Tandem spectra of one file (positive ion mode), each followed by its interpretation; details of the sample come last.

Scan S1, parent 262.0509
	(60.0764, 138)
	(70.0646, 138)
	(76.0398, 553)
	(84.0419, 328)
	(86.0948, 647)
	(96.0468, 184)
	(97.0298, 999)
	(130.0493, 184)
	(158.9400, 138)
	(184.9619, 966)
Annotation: Low-mass fragments fit 76.0398 C2H6NO2+, 70.0646 C4H8N+. The spectrum may be mixed. RT 7.4 min.

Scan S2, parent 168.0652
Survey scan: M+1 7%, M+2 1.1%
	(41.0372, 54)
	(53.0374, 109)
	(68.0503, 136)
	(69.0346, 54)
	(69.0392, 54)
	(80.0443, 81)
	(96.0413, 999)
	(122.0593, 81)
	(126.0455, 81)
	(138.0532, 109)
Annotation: Assigned ions: 122.0593 C7H8NO+, 69.0346 C4H5O+, 68.0503 C4H6N+, 53.0374 C4H5+, 41.0372 C3H5+. Ion formula C8H10NO3+; adduct and structure open. Some main peaks are unassigned, so the spectrum may be mixed. RT 7.3 min.

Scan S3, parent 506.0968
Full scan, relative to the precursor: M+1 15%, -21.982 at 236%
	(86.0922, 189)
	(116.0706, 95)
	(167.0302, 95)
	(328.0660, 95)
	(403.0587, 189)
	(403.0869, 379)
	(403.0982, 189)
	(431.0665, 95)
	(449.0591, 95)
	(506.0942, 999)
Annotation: Mass differences fit C2H5NO2 to 431.0665. Low-mass fragments fit 116.0706 C5H10NO2+. RT 7.5 min.

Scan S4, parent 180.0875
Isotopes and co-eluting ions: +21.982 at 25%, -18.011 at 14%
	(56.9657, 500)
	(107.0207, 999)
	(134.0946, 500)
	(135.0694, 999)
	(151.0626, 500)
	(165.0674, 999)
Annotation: Tentative composition C7H10N5O+. A better scan would help confirm this. Some main peaks are unassigned, so the spectrum may be mixed. RT 7.5 min.

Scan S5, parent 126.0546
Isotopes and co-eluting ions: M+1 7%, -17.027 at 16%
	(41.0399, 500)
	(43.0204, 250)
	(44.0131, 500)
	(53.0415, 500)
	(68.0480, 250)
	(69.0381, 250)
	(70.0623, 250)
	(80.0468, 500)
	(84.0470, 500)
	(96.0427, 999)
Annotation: Ion formula C6H8NO2+; adduct and structure open. RT 7.3 min.

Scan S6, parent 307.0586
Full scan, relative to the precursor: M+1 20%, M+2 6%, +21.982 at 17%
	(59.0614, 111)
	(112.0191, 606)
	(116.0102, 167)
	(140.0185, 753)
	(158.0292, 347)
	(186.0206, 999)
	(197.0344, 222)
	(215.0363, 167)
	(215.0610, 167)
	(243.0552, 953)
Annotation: Fragments: 186.0206 C7H8NO3S+, 158.0292 C2H8NO7+, 140.0185 C2H6NO6+. C10H15N2O7S+; most likely C10H14N2O7S as [M+H]+. No structure assigned. Class: Carboxylic acids and derivatives. Estimated probability 0.83. RT 7.5 min.
Possible structures for C10H14N2O7S [M+H]+ (probability): 19% N-(4-oxoglutaryl)-cysteinylglycine, O=C(O)CNC(=O)C(CS)NC(=O)CCC(=O)C(=O)O; 3% O=C(O)CCC(=O)C(=O)NC(CS)C(=O)NCC(=O)O (in silico); 78% none of these

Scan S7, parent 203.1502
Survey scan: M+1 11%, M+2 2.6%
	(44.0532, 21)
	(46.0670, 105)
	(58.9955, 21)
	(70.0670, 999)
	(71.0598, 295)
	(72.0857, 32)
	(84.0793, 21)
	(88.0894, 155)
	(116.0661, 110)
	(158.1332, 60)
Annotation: Ion formula C8H19N4O2+; adduct and structure open. A better scan would help confirm this. Some main peaks are unassigned, so the spectrum may be mixed. RT 7.5 min.

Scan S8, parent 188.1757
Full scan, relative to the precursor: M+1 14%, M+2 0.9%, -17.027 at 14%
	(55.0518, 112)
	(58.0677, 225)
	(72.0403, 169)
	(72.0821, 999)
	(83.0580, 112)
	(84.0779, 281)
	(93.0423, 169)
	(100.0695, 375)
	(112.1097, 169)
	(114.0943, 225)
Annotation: Tentatively N8-Acetylspermidine, CC(=O)NCCCCNCCCN or a related isomer (C9H21N3O, [M+H]+). Some main peaks are unassigned, so the spectrum may be mixed. RT 7.4 min.

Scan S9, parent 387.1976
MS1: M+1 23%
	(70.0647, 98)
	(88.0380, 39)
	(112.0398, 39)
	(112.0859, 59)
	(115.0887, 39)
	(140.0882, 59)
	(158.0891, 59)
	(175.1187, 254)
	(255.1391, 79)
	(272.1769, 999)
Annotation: C15H27N6O6+; most likely C15H26N6O6 as [M+H]+. No structure assigned. RT 7.5 min.

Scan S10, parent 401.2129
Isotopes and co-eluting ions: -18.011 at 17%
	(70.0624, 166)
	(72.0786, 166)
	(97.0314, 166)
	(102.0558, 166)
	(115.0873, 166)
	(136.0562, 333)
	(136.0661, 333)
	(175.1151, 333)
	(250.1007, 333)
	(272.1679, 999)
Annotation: Low-mass fragments fit 115.0873 C5H11N2O+, 102.0558 C4H8NO2+. RT 7.5 min.

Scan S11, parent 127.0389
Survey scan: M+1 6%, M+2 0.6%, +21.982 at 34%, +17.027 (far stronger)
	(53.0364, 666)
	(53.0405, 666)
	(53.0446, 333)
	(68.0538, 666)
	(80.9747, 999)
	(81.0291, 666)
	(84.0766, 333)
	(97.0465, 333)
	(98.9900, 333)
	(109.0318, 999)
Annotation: Ion formula C6H7O3+; adduct and structure open. Some main peaks are unassigned, so the spectrum may be mixed. RT 7.4 min.

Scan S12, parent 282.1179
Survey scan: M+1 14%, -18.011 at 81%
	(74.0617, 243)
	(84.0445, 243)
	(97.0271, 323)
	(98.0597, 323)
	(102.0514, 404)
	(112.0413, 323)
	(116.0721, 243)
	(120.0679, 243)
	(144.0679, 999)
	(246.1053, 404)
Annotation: Low-mass fragments fit 84.0445 C4H6NO+. Often a marker: 84.0445 (glutamate or glutamine fragment); isomers are possible. RT 7.4 min.

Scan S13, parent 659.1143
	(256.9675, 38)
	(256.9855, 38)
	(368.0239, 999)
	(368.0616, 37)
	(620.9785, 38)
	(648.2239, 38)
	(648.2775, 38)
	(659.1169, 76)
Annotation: Unassigned. The spectrum may be mixed. RT 7.5 min.

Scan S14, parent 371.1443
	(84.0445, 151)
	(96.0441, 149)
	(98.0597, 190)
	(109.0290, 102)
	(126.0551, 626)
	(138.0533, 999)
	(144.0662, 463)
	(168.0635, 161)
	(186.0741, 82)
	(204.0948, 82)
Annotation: C16H23N2O8+; most likely C16H22N2O8 as [M+H]+. No structure assigned. Estimated probability 0.78. RT 7.4 min.

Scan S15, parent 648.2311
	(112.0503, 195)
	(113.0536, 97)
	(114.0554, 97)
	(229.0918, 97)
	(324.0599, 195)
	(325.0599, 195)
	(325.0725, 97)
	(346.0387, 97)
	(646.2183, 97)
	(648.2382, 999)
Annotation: Low-mass fragments fit 114.0554 C5H8NO2+. The spectrum may be mixed. RT 7.5 min.

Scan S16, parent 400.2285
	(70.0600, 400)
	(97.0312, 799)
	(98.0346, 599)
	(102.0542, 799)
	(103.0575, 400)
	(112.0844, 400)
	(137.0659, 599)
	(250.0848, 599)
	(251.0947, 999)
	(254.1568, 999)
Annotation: Low-mass fragments fit 102.0542 C4H8NO2+. The spectrum may be mixed. RT 7.5 min.

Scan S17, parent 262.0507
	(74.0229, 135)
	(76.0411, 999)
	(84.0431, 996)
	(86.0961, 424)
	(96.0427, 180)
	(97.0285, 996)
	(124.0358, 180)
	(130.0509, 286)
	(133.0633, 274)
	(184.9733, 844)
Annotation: Low-mass fragments fit 74.0229 C2H4NO2+. The spectrum may be mixed. RT 7.4 min.

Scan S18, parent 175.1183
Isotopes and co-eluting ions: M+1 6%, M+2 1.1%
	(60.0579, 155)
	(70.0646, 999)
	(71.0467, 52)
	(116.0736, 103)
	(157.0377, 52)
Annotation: Tentatively Arginine, NC(N)=NCCCC(N)C(=O)O (C6H14N4O2, [M+H]+). Estimated probability 0.55. RT 7.4 min.
Possible structures for C6H14N4O2 [M+H]+ (probability): 55% Arginine, NC(N)=NCCCC(N)C(=O)O; 45% none of these

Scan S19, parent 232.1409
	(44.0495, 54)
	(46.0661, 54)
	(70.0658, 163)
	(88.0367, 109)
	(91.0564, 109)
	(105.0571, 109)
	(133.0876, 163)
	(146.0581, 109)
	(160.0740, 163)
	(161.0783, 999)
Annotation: Low-mass fragments fit 70.0658 C4H8N+, 46.0661 C2H8N+, 44.0495 C2H6N+. Often a marker: 70.0658 (proline immonium); isomers are possible. The spectrum may be mixed. RT 7.5 min.

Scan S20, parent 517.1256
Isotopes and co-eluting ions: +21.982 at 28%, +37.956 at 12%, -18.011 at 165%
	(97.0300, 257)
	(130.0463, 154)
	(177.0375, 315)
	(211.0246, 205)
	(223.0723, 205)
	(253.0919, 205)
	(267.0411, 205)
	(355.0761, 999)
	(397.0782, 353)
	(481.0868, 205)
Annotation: Mass differences fit C6H10O5 to 355.0761. RT 7.5 min.

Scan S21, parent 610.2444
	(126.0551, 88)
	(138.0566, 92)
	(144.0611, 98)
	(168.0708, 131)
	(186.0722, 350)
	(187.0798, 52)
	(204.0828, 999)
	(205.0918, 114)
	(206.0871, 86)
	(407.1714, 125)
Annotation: Tentative composition C24H40N3O15+. The spectrum may be mixed. RT 7.4 min.

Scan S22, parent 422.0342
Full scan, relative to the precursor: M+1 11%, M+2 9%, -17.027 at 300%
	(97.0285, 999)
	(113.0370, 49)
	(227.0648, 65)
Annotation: Likely Uridine 5'-diphosphate, O=c1ccn(C2OC(COP(=O)(O)OP(=O)(O)O)C(O)C2O)c(=O)[nH]1 (C9H14N2O12P2, [M+NH4]+). Class: Pyrimidine nucleotides. Estimated probability 0.87. RT 7.4 min.
Possible structures for C9H14N2O12P2 [M+NH4]+ (probability): 87% Uridine 5'-diphosphate, O=c1ccn(C2OC(COP(=O)(O)OP(=O)(O)O)C(O)C2O)c(=O)[nH]1; 13% none of these

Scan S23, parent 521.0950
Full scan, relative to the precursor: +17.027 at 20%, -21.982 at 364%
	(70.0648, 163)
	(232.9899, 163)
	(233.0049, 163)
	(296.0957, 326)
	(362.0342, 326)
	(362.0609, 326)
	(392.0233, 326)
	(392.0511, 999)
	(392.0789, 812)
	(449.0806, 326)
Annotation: Mass differences fit C5H7NO3 to 392.0511. Low-mass fragments fit 70.0648 C4H8N+. Often a marker: 70.0648 (proline immonium); isomers are possible. RT 7.5 min.

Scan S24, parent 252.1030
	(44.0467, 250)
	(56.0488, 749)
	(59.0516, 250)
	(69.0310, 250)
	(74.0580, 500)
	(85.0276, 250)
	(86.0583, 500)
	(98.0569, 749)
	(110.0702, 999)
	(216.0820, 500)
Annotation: Mass differences fit 2 H2O to 216.0820. Low-mass fragments fit 56.0488 C3H6N+. RT 7.4 min.

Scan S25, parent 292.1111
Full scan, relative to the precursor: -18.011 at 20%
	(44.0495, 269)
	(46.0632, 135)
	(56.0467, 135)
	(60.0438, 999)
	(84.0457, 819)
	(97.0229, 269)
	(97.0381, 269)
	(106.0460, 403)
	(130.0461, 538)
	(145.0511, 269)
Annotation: Tentative composition C10H18N3O7+. This spectrum alone may not be enough to confirm it. Estimated probability 0.54. RT 7.4 min.
Possible structures for C10H17N3O7 [M+H]+ (probability): 30% NC(=O)CN(CCN(CC(=O)O)CC(=O)O)CC(=O)O; 70% none of these

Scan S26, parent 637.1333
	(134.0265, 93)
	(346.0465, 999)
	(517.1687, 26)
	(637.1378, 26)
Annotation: Likely CMP-N-acetyl-beta-neuraminate, CC(=O)NC1C(O)CC(OP(=O)(O)OCC2OC(n3ccc(N)nc3=O)C(O)C2O)(C(=O)O)OC1C(O)C(O)CO (C20H31N4O16P, [M+Na]+). Estimated probability 0.78. RT 7.5 min.
Possible structures for C20H31N4O16P [M+Na]+ (probability): 78% CMP-N-acetyl-beta-neuraminate, CC(=O)NC1C(O)CC(OP(=O)(O)OCC2OC(n3ccc(N)nc3=O)C(O)C2O)(C(=O)O)OC1C(O)C(O)CO; 22% none of these

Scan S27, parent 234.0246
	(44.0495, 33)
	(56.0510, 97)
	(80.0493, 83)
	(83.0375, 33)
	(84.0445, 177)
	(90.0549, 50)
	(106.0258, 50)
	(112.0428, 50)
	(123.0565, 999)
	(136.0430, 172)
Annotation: Likely Phosphocreatine, CN(CC(=O)O)C(=N)NP(=O)(O)O (C4H10N3O5P, [M+Na]+). Another ion of the same compound would help confirm this. Estimated probability 0.74. The spectrum may be mixed. RT 7.5 min.

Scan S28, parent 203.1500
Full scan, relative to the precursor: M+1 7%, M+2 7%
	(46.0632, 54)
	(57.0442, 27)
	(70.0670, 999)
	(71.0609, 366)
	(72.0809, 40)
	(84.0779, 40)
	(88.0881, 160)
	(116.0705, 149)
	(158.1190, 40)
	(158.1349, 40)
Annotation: Ion formula C8H19N4O2+; adduct and structure open. A better scan would help confirm this. Some main peaks are unassigned, so the spectrum may be mixed. RT 7.4 min.

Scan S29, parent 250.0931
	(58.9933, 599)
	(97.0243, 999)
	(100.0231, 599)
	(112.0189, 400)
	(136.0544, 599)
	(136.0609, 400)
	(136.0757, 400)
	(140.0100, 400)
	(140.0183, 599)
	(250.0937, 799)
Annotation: Ion formula C10H12N5O3+; adduct and structure open. Possibly formed in the source. Some main peaks are unassigned, so the spectrum may be mixed. The spectrum may be mixed. RT 7.4 min.

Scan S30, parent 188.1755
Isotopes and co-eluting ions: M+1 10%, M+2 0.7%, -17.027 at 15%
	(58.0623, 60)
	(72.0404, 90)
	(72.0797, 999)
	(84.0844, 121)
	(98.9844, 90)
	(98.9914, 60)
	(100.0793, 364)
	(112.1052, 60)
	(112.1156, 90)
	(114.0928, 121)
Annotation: Likely N1-Acetylspermidine, CC(=O)NCCCNCCCCN (C9H21N3O, [M+H]+). A better scan would help confirm this. Estimated probability 0.83. RT 7.5 min.
Possible structures for C9H21N3O [M+H]+ (probability): 83% N1-Acetylspermidine, CC(=O)NCCCNCCCCN; 17% none of these

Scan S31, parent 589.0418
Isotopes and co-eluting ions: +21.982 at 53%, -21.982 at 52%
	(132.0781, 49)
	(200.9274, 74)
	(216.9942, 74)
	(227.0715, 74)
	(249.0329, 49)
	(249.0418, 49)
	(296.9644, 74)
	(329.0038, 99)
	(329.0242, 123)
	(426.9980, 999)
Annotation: Ion formula C15H24N2NaO17P2+; adduct and structure open. RT 7.5 min.

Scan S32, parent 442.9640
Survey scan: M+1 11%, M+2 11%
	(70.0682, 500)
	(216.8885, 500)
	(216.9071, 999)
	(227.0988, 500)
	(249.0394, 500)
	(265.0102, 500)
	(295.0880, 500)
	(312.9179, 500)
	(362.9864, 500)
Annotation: Likely Uridine 5'-diphosphate, O=c1ccn(C2OC(COP(=O)(O)OP(=O)(O)O)C(O)C2O)c(=O)[nH]1 (C9H14N2O12P2, [M+K]+). Class: Pyrimidine nucleotides. Another ion of the same compound would help confirm this. Estimated probability 0.82. RT 7.4 min.

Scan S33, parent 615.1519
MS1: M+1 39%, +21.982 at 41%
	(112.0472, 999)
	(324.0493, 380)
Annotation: Ion formula C20H32N4O16P+; adduct and structure open. A better scan would help confirm this. RT 7.5 min.

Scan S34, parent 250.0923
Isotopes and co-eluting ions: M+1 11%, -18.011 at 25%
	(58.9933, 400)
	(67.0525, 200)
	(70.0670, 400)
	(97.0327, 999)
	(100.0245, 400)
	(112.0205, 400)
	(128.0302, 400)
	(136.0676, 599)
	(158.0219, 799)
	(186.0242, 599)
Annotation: Ion formula C10H12N5O3+; adduct and structure open. Possibly formed in the source. Some main peaks are unassigned, so the spectrum may be mixed. RT 7.5 min.

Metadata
Species: Homo sapiens
Instrument: ABI Sciex 6600 TripleTOF
Sample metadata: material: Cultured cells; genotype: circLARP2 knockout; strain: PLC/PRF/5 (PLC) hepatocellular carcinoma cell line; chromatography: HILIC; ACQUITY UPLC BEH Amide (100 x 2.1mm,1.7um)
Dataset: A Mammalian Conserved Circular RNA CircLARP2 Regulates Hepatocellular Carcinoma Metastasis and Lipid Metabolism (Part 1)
